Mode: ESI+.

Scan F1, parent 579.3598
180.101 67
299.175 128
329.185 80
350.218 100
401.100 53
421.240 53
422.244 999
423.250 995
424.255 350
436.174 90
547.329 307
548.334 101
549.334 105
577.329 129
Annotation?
Best ion formula, uncertain: C33H47N4O5+. Retention time: 4.5 min.
Annotated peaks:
  547.329 C32H43N4O4+ loss of CH4O
  423.250 C27H35O4+ loss of C6H12N4O
  421.240 C21H33N4O5+ loss of C12H14
  180.101 C10H14NO2+

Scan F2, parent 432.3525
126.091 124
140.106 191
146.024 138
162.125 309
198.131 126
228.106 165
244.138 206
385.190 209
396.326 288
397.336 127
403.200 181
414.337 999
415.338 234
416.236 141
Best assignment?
The ion is C27H46NO3+. A better scan would help confirm this. Retention time: 4.5 min.
Annotated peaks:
  414.337 C27H44NO2+ loss of H2O
  396.326 C27H42NO+ loss of 2 H2O
  162.125 C11H16N+
  140.106 C8H14NO+
  126.091 C7H12NO+

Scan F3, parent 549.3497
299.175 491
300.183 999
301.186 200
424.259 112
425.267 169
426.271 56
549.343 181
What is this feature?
Likely formula C32H44N4O4 ([M+H]+, ion C32H45N4O4+). Class: Tetrapyrroles and derivatives. A better scan would help confirm this. Retention time: 4.6 min.
Annotated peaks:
  549.343 C32H45N4O4+ precursor
  425.267 C27H37O4+ loss of C5H8N4

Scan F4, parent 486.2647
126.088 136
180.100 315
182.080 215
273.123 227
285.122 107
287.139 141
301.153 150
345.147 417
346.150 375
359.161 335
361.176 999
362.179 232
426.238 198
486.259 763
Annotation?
Likely formula C26H35N3O6 ([M+H]+, ion C26H36N3O6+). Retention time: 4.7 min.
Annotated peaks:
  486.259 C26H36N3O6+ precursor
  426.238 C24H32N3O4+ loss of C2H4O2
  345.147 C23H21O3+ loss of C3H15N3O3
  301.153 C17H21N2O3+ loss of C9H15NO3
  287.139 C16H19N2O3+ loss of C10H17NO3
  285.122 C16H17N2O3+
  273.123 C15H17N2O3+
  182.080 C9H12NO3+
  180.100 C10H14NO2+

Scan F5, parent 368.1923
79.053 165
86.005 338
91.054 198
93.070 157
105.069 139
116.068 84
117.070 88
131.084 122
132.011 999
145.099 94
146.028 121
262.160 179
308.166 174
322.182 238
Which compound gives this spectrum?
Likely formula C19H29NO4S ([M+H]+, ion C19H30NO4S+). Retention time: 4.8 min.
Annotated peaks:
  322.182 C18H28NO2S+ loss of CH2O2
  308.166 C17H26NO2S+ loss of C2H4O2
  146.028 C5H8NO2S+
  145.099 C11H13+
  132.011 C4H6NO2S+
  131.084 C10H11+
  117.070 C9H9+
  116.068 C5H10NO2+
  105.069 C8H9+
  93.070 C7H9+
  91.054 C7H7+
  86.005 C3H4NS+
  79.053 C6H7+

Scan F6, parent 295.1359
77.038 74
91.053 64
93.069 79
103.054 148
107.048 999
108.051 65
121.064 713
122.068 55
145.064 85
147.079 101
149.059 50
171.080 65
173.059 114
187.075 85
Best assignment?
Likely formula C19H18O3 ([M+H]+, ion C19H19O3+). Retention time: 4.9 min.
Annotated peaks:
  187.075 C12H11O2+ loss of C7H8O
  173.059 C11H9O2+ loss of C8H10O
  171.080 C12H11O+ loss of C7H8O2
  149.059 C9H9O2+ loss of C10H10O
  147.079 C10H11O+ loss of C9H8O2
  145.064 C10H9O+ loss of C9H10O2
  121.064 C8H9O+ loss of C11H10O2
  107.048 C7H7O+ loss of C12H12O2
  103.054 C8H7+ loss of C11H12O3
  93.069 C7H9+
  91.053 C7H7+
  77.038 C6H5+

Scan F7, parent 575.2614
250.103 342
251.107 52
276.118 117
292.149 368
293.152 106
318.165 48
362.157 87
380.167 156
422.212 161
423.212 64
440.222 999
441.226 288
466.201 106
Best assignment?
Tentatively para-Hydroxyatorvastatin, CC(C)c1c(C(=O)Nc2ccc(O)cc2)c(-c2ccccc2)c(-c2ccc(F)cc2)n1CCC(O)CC(O)CC(=O)O (C33H35FN2O6, [M+H]+). Class: Pyrroles. Retention time: 5.0 min.
Annotated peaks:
  292.149 C20H19FN+
  250.103 C17H13FN+
Chance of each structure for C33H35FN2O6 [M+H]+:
  para-Hydroxyatorvastatin, CC(C)c1c(C(=O)Nc2ccc(O)cc2)c(-c2ccccc2)c(-c2ccc(F)cc2)n1CCC(O)CC(O)CC(=O)O, p=56%
  ortho-Hydroxyatorvastatin, CC(C)c1c(C(=O)Nc2ccccc2O)c(-c2ccccc2)c(-c2ccc(F)cc2)n1CCC(O)CC(O)CC(=O)O, p=12%
  something else, p=32%

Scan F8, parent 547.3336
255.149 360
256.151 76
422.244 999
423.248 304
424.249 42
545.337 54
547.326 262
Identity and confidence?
Likely formula C32H42N4O4 ([M+H]+, ion C32H43N4O4+). Class: Tetrapyrroles and derivatives. Retention time: 5.2 min.
Annotated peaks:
  547.326 C32H43N4O4+ precursor
  255.149 C16H19N2O+

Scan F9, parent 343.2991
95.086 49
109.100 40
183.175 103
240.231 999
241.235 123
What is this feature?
Best ion formula, uncertain: C19H39N2O3+. A better scan would help confirm this. Retention time: 5.2 min.
Annotated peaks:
  240.231 C15H30NO+ loss of C4H9NO2
  183.175 C12H23O+ loss of C7H16N2O2
  109.100 C8H13+
  95.086 C7H11+

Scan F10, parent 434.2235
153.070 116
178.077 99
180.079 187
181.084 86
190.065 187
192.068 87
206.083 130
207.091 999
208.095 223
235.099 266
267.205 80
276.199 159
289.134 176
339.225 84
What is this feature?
Best ion formula, uncertain: C24H28N5O3+. A better scan would help confirm this. Retention time: 5.2 min.
Annotated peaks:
  289.134 C19H17N2O+ loss of C5H11N3O2
  235.099 C14H11N4+ loss of C10H17NO3
  207.091 C14H11N2+
  190.065 C14H8N+
  180.079 C13H10N+
  153.070 C12H9+
Chance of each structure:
  Valeryl-4-hydroxyvalsartan, CC(O)CCC(=O)N(Cc1ccc(-c2ccccc2-c2nn[nH]n2)cc1)C(C(=O)O)C(C)C as [M+H-H2O]+, p=28%
  C=CCCC(=O)N(Cc1ccc(-c2ccccc2-c2nn[nH]n2)cc1)C(C(=O)O)C(C)C as [M+H]+, p=22%
  something else, p=50%

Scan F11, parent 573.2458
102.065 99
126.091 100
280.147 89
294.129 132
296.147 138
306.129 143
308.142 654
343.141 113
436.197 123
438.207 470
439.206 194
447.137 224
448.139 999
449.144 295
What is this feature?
Best ion formula, uncertain: C33H34FN2O6+. Another ion of the same compound would help confirm this. Retention time: 5.2 min.
Annotated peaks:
  280.147 C19H19FN+
  126.091 C7H12NO+

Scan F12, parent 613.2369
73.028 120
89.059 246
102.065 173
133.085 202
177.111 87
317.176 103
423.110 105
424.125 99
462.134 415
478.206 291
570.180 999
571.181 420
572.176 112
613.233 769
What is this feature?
Likely formula C33H35FN2O7 ([M+Na]+, ion C33H35FN2NaO7+). Another ion of the same compound would help confirm this. Retention time: 5.2 min.
Annotated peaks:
  613.233 C33H35FN2NaO7+ precursor
  570.180 C31H30FNNaO7+ loss of C2H5N
  73.028 C3H5O2+

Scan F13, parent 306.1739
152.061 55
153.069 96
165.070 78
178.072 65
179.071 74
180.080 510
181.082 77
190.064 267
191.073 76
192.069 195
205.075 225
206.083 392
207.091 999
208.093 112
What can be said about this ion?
Likely formula C18H19N5 ([M+H]+, ion C18H20N5+). A better scan would help confirm this. Retention time: 5.4 min.
Annotated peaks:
  207.091 C14H11N2+ loss of C4H9N3
  205.075 C14H9N2+ loss of C4H11N3
  190.064 C14H8N+ loss of C4H12N4
  180.080 C13H10N+ loss of C5H10N4
  165.070 C13H9+ loss of C5H11N5
  153.069 C12H9+ loss of C6H11N5

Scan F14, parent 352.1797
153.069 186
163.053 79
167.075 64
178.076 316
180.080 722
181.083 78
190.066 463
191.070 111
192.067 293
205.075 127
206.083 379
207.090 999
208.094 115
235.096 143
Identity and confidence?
[M+H]+ of C19H21N5O2; a weak lead is CC(C)C(NCc1ccc(-c2ccccc2-c2nn[nH]n2)cc1)C(=O)O or something close to it. Retention time: 5.5 min.
Annotated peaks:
  235.096 C14H11N4+ loss of C5H11NO2
  207.090 C14H11N2+ loss of C5H11N3O2
  205.075 C14H9N2+ loss of C5H13N3O2
  190.066 C14H8N+ loss of C5H14N4O2
  180.080 C13H10N+ loss of C6H12N4O2
  163.053 C13H7+ loss of C6H15N5O2
  153.069 C12H9+ loss of C7H13N5O2
Chance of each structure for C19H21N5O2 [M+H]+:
  CC(C)C(NCc1ccc(-c2ccccc2-c2nn[nH]n2)cc1)C(=O)O, p=42%
  something else, p=58%

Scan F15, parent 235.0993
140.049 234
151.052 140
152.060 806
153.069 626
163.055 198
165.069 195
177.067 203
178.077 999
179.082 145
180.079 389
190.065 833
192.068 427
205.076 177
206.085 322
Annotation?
Likely formula C14H10N4 ([M+H]+, ion C14H11N4+). Retention time: 5.5 min.
Annotated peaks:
  180.079 C13H10N+ loss of CHN3
  153.069 C12H9+ loss of C2H2N4
  151.052 C12H7+ loss of C2H4N4
  140.049 C10H6N+ loss of C4H5N3

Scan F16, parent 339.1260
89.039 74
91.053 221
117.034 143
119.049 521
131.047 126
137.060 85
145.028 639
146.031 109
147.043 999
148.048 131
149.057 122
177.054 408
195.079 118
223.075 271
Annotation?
Likely Demethoxycurcumin, COc1cc(C=CC(=O)CC(=O)C=Cc2ccc(O)cc2)ccc1O (C20H18O5, [M+H]+). Class: Diarylheptanoids. Retention time: 5.6 min.
Annotated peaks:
  223.075 C15H11O2+ loss of C5H8O3
  195.079 C14H11O+ loss of C6H8O4
  177.054 C10H9O3+ feruloyl acylium
  149.057 C9H9O2+ loss of C11H10O3
  147.043 C9H7O2+ coumaroyl acylium
  145.028 C9H5O2+ loss of C11H14O3
  137.060 C8H9O2+
  131.047 C9H7O+
  119.049 C8H7O+ (piece *C=Cc1ccc(O)cc1)
  117.034 C8H5O+
  91.053 C7H7+ benzyl/tropylium
  89.039 C7H5+
Chance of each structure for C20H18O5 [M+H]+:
  Demethoxycurcumin, COc1cc(C=CC(=O)CC(=O)C=Cc2ccc(O)cc2)ccc1O, p=74%
  something else, p=26%

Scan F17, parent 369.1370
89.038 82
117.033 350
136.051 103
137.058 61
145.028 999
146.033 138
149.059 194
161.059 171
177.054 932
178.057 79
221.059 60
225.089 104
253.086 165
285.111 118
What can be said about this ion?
Tentatively curcumin, COc1cc(C=CC(=O)CC(=O)C=Cc2ccc(O)c(OC)c2)ccc1O (C21H20O6, [M+H]+). Class: Diarylheptanoids. Retention time: 5.7 min.
Annotated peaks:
  285.111 C17H17O4+ loss of C4H4O2
  253.086 C16H13O3+ loss of C5H8O3
  225.089 C15H13O2+ loss of C6H8O4
  221.059 C15H9O2+ loss of C6H12O4
  177.054 C10H9O3+ loss of C11H12O3
  161.059 C10H9O2+
  149.059 C9H9O2+
  145.028 C9H5O2+
  137.058 C8H9O2+
  117.033 C8H5O+
  89.038 C7H5+
Chance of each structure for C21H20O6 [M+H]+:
  curcumin, COc1cc(C=CC(=O)CC(=O)C=Cc2ccc(O)c(OC)c2)ccc1O, p=53%
  something else, p=47%

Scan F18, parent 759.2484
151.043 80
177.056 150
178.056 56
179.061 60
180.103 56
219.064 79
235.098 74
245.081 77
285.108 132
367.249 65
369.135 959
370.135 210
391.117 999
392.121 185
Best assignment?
The ion is C42H40NaO12+. A better scan would help confirm this. Retention time: 5.7 min.
Annotated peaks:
  245.081 C14H13O4+
  235.098 C13H15O4+

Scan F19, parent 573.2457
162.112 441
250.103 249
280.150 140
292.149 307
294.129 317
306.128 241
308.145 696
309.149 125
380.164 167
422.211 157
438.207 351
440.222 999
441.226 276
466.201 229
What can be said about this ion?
Likely formula C33H33FN2O6 ([M+H]+, ion C33H34FN2O6+). Retention time: 5.7 min.
Annotated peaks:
  250.103 C17H13FN+
  162.112 C7H16NO3+

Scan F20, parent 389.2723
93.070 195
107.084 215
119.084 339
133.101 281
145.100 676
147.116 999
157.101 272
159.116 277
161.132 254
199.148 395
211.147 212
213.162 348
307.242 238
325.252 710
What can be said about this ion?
Tentatively 3,12-Diketocholanic acid, CC(CCC(=O)O)C1CCC2C3CCC4CC(=O)CCC4(C)C3CC(=O)C12C (C24H36O4, [M+H]+). Class: Steroids and steroid derivatives. Retention time: 5.7 min.
Annotated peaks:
  325.252 C23H33O+ loss of CH2O2 + H2O
  307.242 C23H31+ loss of CH6O4
  213.162 C16H21+ loss of C8H16O4
  211.147 C16H19+ loss of C8H18O4
  199.148 C15H19+ loss of C9H18O4
  161.132 C12H17+
  159.116 C12H15+
  157.101 C12H13+
  147.116 C11H15+
  145.100 C11H13+
  133.101 C10H13+
  119.084 C9H11+
  107.084 C8H11+
  93.070 C7H9+
Chance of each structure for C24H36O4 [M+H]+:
  3,12-Diketocholanic acid, CC(CCC(=O)O)C1CCC2C3CCC4CC(=O)CCC4(C)C3CC(=O)C12C, p=68%
  7,12-Dioxo-5beta-cholan-24-oic acid, CC(CCC(=O)O)C1CCC2C3C(=O)CC4CCCCC4(C)C3CC(=O)C12C, p=3%
  something else, p=29%

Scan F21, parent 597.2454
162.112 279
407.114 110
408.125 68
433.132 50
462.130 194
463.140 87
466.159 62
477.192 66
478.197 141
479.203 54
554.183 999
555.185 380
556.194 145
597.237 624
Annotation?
Likely formula C33H35FN2O6 ([M+Na]+, ion C33H35FN2NaO6+). Another ion of the same compound would help confirm this. Retention time: 5.8 min.
Annotated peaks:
  597.237 C33H35FN2NaO6+ precursor
  407.114 C24H17FN2NaO2+ loss of C9H18O4
  162.112 C7H16NO3+

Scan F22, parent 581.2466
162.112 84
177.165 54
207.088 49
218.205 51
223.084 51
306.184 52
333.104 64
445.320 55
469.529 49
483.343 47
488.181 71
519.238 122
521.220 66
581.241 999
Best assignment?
Best ion formula, uncertain: C33H35FN2NaO5+. Retention time: 5.9 min.
Annotated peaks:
  581.241 C33H35FN2NaO5+ precursor
  519.238 C32H33FN2NaO2+ loss of CH2O3
  177.165 C10H22FO+
  162.112 C7H16NO3+

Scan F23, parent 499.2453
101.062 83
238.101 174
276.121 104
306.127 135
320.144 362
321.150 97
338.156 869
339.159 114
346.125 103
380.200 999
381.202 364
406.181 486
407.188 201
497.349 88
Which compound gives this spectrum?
Tentatively CC(C)c1c(C(=O)Nc2ccccc2)c(-c2ccccc2)c(-c2ccc(F)cc2)n1CCCCC(=O)O (C31H31FN2O3, [M+H]+). A better scan would help confirm this. Retention time: 6.6 min.
Annotated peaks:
  407.188 C28H24FN2+ loss of C3H8O3
  346.125 C22H17FNO2+ loss of C9H15NO
  238.101 C16H13FN+
Chance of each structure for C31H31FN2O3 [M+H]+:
  CC(C)c1c(C(=O)Nc2ccccc2)c(-c2ccccc2)c(-c2ccc(F)cc2)n1CCCCC(=O)O, p=60%
  something else, p=40%

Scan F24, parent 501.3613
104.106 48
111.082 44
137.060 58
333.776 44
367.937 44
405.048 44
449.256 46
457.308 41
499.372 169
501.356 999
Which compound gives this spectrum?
Best ion formula, uncertain: C29H50NaO5+. Another ion of the same compound would help confirm this. Retention time: 6.7 min.

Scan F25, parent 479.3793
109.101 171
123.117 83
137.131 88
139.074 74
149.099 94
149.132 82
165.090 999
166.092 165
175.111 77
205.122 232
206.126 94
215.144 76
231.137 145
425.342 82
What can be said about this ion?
Likely formula C29H50O5 ([M+H]+, ion C29H51O5+). A better scan would help confirm this. Retention time: 6.7 min.
Annotated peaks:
  425.342 C29H45O2+ loss of 3 H2O
  231.137 C15H19O2+
  215.144 C15H19O+
  205.122 C13H17O2+
  175.111 C12H15O+
  165.090 C10H13O2+
  149.132 C11H17+
  139.074 C8H11O2+
  137.131 C10H17+
  123.117 C9H15+
  109.101 C8H13+
Chance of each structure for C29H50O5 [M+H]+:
  Cc1c(C)c2c(c(C)c1O)CCC(C)(CCCC(C)CCCC(C)(O)CCC(O)C(C)(C)O)O2, p=21%
  Cc1c(C)c2c(c(C)c1O)CCC(C)(CCCC(CO)CCCC(CO)CCCC(C)CO)O2, p=7%
  CCC(O)C(O)CCC(C)(O)CCCC(C)CCCC1(C)CCc2c(C)c(O)c(C)c(C)c2O1, p=6%
  something else, p=66%

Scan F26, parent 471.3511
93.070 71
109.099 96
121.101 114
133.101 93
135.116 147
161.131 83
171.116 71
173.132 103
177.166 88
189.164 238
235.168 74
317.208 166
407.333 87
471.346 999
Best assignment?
Likely enoxolone, CC1(C(=O)O)CCC2(C)CCC3(C)C(=CC(=O)C4C5(C)CCC(O)C(C)(C)C5CCC43C)C2C1 (C30H46O4, [M+H]+). Retention time: 6.9 min.
Annotated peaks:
  471.346 C30H47O4+ precursor
  407.333 C29H43O+ loss of CH2O2 + H2O
  317.208 C20H29O3+ loss of C10H18O
  235.168 C15H23O2+
  189.164 C14H21+
  173.132 C13H17+
  171.116 C13H15+
  161.131 C12H17+
  135.116 C10H15+
  133.101 C10H13+
  121.101 C9H13+
  109.099 C8H13+
  93.070 C7H9+
Chance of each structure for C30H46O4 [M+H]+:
  enoxolone, CC1(C(=O)O)CCC2(C)CCC3(C)C(=CC(=O)C4C5(C)CCC(O)C(C)(C)C5CCC43C)C2C1, p=79%
  something else, p=21%

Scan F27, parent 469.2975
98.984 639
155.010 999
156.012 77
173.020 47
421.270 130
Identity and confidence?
Tentatively the lipid LPG O-16:1 (C22H45O8P, [M+H]+). Retention time: 6.9 min.
Annotated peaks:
  421.270 C21H42O6P+ loss of CH4O2
  98.984 H4O4P+

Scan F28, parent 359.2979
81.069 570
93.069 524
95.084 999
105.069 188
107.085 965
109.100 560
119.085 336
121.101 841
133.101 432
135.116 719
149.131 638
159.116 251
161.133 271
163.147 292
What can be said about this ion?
Tentatively Lithocholic acid, CC(CCC(=O)O)C1CCC2C3CCC4CC(O)CCC4(C)C3CCC12C (C24H40O3, [M+H-H2O]+). Class: Steroids and steroid derivatives. Retention time: 7.0 min.
Annotated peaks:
  163.147 C12H19+ loss of C12H20O2
  161.133 C12H17+ loss of C12H22O2
  159.116 C12H15+
  149.131 C11H17+
  135.116 C10H15+
  133.101 C10H13+
  121.101 C9H13+
  119.085 C9H11+
  109.100 C8H13+
  107.085 C8H11+
  105.069 C8H9+
  95.084 C7H11+
  93.069 C7H9+
  81.069 C6H9+
Chance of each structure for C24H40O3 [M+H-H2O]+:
  Lithocholic acid, CC(CCC(=O)O)C1CCC2C3CCC4CC(O)CCC4(C)C3CCC12C, p=60%
  CC(CCC(=O)O)C1CCC2C3CCC4CCCC(O)C4(C)C3CCC12C, p=4%
  7alpha-Hydroxy-5beta-cholan-24-oic Acid, CC(CCC(=O)O)C1CCC2C3C(O)CC4CCCCC4(C)C3CCC12C, p=3%
  something else, p=33%

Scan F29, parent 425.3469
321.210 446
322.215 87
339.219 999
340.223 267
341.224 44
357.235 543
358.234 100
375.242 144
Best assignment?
Best ion formula, uncertain: C29H45O2+. Much of the strong signal is not assigned to this ion. Retention time: 7.1 min.

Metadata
Organism: Homo sapiens
MS platform: maXis
Preparation in this study: Fecal extracts analysed by C18 reversed-phase UHPLC coupled to a high-resolution Q-Exactive mass spectrometer.
Study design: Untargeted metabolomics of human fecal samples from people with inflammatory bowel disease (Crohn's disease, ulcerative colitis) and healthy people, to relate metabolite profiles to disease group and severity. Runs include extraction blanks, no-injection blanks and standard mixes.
Material: feces
Clinical group: ulcerative colitis
Data set: IBD Severity Part 2 Human Samples
Keywords: Human, IBD, Fecal, Serum
